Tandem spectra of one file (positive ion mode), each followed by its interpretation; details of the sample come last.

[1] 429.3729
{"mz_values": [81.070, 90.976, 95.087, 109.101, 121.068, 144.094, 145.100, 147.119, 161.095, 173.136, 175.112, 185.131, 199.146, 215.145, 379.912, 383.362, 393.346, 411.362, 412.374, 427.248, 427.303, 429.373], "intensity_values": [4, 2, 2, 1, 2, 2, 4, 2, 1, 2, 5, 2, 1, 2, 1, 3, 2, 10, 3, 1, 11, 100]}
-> The ion is C29H49O2+. RT = 8.5 min

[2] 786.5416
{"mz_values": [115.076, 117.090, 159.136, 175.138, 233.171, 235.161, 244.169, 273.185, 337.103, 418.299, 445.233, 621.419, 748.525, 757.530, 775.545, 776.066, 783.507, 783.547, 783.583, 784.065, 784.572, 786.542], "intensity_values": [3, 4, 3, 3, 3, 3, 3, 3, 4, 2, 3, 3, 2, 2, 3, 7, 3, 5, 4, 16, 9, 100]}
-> Best ion formula, uncertain: C46H77NO7P+. This scan alone may not settle the call. RT = 8.5 min

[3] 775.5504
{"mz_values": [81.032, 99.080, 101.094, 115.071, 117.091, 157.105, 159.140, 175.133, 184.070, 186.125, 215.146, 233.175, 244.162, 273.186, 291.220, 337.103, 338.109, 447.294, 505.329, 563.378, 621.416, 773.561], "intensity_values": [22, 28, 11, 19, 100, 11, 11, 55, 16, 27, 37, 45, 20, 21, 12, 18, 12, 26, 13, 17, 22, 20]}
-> Fragments with one fitting formula: 117.091 C6H13O2+. RT = 8.5 min

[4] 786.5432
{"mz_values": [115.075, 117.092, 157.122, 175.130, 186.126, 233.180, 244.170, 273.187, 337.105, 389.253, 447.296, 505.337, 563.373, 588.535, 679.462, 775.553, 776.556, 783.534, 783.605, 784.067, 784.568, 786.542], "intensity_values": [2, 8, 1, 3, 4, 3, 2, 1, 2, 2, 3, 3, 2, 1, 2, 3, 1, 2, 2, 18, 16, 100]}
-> Best ion formula, uncertain: C46H77NO7P+. This scan alone may not settle the call. RT = 8.5 min

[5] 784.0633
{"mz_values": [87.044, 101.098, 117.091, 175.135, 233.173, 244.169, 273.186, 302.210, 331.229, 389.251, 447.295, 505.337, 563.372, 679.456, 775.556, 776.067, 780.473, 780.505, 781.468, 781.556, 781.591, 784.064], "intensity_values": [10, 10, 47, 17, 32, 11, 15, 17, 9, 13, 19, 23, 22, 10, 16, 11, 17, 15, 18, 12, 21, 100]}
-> Fragments with one fitting formula: 117.091 C6H13O2+, 87.044 C4H7O2+. RT = 8.5 min

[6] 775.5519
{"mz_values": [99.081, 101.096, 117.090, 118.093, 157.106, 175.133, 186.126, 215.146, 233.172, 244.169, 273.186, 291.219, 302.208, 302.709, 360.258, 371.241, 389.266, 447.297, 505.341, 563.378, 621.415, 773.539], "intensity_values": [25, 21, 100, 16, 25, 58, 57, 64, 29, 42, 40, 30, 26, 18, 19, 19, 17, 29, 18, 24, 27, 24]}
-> Fragments with one fitting formula: 101.096 C6H13O+. RT = 8.5 min

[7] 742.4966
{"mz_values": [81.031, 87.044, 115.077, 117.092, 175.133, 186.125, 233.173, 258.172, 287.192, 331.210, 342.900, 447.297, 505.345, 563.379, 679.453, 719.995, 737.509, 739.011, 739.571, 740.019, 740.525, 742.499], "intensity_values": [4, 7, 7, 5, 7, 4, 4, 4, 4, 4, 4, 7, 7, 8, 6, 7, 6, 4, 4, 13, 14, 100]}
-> Fragments with one fitting formula: 87.044 C4H7O2+. RT = 8.5 min

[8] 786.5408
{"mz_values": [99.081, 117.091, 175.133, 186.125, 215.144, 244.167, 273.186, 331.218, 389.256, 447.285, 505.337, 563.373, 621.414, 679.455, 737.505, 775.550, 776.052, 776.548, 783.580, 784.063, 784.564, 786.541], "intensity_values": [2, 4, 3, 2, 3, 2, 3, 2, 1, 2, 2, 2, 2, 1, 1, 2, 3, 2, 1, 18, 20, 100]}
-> Best ion formula, uncertain: C46H77NO7P+. This scan alone may not settle the call. RT = 8.5 min

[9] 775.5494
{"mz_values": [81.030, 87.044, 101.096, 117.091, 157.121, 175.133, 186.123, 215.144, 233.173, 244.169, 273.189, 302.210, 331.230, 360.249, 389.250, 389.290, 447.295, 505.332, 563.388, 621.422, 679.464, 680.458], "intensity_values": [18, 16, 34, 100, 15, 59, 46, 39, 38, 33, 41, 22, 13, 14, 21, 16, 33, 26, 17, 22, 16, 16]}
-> Fragments with one fitting formula: 117.091 C6H13O2+, 101.096 C6H13O+, 87.044 C4H7O2+. RT = 8.5 min

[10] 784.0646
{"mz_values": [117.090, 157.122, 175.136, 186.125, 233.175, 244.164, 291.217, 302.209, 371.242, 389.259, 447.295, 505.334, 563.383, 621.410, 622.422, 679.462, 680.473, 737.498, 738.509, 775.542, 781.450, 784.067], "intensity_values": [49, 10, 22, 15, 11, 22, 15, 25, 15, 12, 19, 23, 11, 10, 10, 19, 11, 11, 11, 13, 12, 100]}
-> Fragments with one fitting formula: 157.122 C9H17O2+. RT = 8.5 min

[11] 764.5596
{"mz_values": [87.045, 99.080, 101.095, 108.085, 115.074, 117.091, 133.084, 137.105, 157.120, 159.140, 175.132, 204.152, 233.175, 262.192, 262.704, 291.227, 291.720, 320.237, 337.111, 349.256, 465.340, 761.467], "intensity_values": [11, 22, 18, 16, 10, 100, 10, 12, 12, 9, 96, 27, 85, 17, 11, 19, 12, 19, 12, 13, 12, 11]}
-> Tentatively the lipid PC 36:4 (C44H80NO8P, [M+H-H2O]+). This scan alone may not settle the call. RT = 8.5 min.
Assigned peaks: m/z 87.045 C4H7O2+; m/z 99.080 C6H11O+; m/z 101.095 C6H13O+; m/z 117.091 C6H13O2+; m/z 175.132 C9H19O3+; m/z 233.175 C12H25O4+; m/z 320.237 C23H30N+

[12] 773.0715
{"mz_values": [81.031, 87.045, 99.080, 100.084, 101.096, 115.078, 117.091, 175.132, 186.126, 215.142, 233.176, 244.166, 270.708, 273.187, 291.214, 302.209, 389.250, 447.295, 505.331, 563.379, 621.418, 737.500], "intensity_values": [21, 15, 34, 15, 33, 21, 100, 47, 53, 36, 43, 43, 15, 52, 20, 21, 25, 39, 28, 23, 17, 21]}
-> Fragments with one fitting formula: 117.091 C6H13O2+, 101.096 C6H13O+, 99.080 C6H11O+. RT = 8.5 min

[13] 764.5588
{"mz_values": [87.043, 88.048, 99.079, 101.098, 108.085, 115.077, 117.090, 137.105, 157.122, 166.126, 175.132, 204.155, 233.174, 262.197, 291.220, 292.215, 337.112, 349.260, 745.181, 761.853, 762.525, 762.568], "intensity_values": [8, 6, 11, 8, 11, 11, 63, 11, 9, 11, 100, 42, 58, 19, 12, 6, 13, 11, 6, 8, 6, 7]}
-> Best ion formula, uncertain: C44H79NO7P+. This scan alone may not settle the call. RT = 8.6 min

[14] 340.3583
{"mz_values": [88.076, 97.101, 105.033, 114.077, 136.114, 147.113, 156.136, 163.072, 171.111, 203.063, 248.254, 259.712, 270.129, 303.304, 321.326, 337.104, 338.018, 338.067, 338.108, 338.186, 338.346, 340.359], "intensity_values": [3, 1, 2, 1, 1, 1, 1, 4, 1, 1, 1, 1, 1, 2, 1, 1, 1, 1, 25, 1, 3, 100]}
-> Best ion formula, uncertain: C22H46NO+. This scan alone may not settle the call. RT = 8.6 min

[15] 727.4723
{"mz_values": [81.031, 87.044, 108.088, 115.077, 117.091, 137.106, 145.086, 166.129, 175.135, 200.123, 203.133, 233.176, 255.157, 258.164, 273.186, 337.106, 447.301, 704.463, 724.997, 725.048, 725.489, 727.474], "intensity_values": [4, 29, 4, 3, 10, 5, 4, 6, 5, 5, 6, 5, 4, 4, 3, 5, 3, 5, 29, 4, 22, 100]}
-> Fragments with one fitting formula: 145.086 C7H13O3+, 117.091 C6H13O2+, 87.044 C4H7O2+. RT = 8.6 min

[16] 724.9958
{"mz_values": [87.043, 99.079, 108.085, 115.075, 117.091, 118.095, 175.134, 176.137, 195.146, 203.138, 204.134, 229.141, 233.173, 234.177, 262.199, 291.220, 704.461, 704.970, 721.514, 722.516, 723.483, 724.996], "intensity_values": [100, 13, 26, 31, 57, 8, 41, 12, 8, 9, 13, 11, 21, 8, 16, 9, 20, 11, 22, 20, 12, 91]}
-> Fragments with one fitting formula: 117.091 C6H13O2+, 115.075 C6H11O2+, 87.043 C4H7O2+. RT = 8.6 min

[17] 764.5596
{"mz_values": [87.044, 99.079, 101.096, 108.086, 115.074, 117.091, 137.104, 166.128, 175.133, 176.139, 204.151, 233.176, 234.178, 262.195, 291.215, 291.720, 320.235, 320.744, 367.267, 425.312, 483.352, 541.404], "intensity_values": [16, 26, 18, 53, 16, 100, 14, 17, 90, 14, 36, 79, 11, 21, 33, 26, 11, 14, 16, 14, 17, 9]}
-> Tentatively the lipid PC 36:4 (C44H80NO8P, [M+H-H2O]+). This scan alone may not settle the call. RT = 8.6 min.
Assigned peaks: m/z 87.044 C4H7O2+; m/z 99.079 C6H11O+; m/z 101.096 C6H13O+; m/z 117.091 C6H13O2+; m/z 175.133 C9H19O3+; m/z 233.176 C15H23NO+•; m/z 320.235 C16H35NO3P+

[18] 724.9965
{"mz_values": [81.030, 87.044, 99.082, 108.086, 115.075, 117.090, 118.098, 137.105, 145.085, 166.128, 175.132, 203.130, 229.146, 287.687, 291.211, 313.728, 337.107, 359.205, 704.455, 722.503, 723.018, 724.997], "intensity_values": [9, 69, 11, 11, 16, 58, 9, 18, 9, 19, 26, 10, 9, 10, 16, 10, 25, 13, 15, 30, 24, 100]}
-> Fragments with one fitting formula: 145.085 C7H13O3+, 118.098 C4H12N3O+, 115.075 C6H11O2+, 87.044 C4H7O2+. RT = 8.6 min

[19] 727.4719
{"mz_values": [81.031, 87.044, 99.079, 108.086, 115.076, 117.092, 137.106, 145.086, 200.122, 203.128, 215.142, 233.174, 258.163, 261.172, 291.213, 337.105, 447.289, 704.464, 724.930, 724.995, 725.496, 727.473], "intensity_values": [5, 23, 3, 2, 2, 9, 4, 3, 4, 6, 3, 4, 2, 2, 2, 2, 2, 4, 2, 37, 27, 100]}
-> Fragments with one fitting formula: 145.086 C7H13O3+, 115.076 C6H11O2+, 87.044 C4H7O2+. RT = 8.6 min

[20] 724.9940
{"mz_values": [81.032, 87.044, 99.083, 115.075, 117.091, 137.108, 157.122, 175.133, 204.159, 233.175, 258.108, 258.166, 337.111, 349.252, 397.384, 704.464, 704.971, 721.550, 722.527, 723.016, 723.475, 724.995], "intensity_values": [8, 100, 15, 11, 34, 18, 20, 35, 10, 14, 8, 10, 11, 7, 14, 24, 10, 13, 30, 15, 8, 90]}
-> Fragments with one fitting formula: 157.122 C9H17O2+, 137.108 C8H13N2+, 117.091 C6H13O2+, 115.075 C6H11O2+, 87.044 C4H7O2+. RT = 8.6 min

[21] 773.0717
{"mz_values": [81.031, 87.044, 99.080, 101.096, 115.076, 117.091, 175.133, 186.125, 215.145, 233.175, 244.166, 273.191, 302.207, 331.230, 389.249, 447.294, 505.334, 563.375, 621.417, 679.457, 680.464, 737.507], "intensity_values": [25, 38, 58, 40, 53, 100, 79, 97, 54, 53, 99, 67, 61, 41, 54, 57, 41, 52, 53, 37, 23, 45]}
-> Fragments with one fitting formula: 117.091 C6H13O2+, 101.096 C6H13O+, 87.044 C4H7O2+. RT = 8.6 min

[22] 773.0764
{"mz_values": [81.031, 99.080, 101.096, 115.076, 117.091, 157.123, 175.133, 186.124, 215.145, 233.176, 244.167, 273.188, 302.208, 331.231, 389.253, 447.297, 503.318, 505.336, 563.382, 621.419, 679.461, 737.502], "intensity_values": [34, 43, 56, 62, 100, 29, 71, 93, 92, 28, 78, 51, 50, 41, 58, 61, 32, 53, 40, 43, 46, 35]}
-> Fragments with one fitting formula: 117.091 C6H13O2+, 115.076 C6H11O2+, 101.096 C6H13O+. RT = 8.6 min

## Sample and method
Organism or sample type: Homo sapiens
MS platform: maXis
Sample metadata: material: feces
Project: Danone fermentation study
Tags: fecal, fermentation, fermented foods
